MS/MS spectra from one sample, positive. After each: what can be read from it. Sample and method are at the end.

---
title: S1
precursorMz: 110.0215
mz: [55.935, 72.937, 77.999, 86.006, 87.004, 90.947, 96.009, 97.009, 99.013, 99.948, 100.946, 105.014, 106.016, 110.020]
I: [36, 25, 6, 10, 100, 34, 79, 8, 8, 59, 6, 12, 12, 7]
No confident formula. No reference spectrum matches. RT 0.1 min.

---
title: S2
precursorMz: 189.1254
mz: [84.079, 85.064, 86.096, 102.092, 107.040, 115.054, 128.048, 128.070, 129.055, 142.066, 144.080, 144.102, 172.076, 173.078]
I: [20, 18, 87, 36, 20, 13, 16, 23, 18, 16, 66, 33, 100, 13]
Ion formula probably C8H17N2O3+. RT 1.1 min.

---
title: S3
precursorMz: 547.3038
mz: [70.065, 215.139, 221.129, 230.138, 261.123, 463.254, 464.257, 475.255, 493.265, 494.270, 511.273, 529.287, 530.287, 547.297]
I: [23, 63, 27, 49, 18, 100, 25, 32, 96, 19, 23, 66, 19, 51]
label: ["C4H8N+", "C10H19N2O3+", "C12H17N2O2+", "C11H20NO4+", "C14H17N2O3+", null, null, null, "C24H37N4O7+ (3 H2O lost)", null, "C24H39N4O8+ (2 H2O lost)", "C24H41N4O9+ (H2O lost)", null, "C24H43N4O10+ precursor"]
C24H43N4O10+; most likely C24H42N4O10 as [M+H]+. No structure assigned. (p = 0.76). RT 1.3 min.

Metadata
Species: Stachybotrys
Mass spectrometer: Xevo G2 Q-Tof
Study design: Saprobic Stachybotrys fungi isolated from semi-arid regions of Brazil were cultured with different additives, likely to induce spirolactam/spirolactone metabolites. Each treatment has a matching blank (medium) sample.
Study: Stachybotrys at
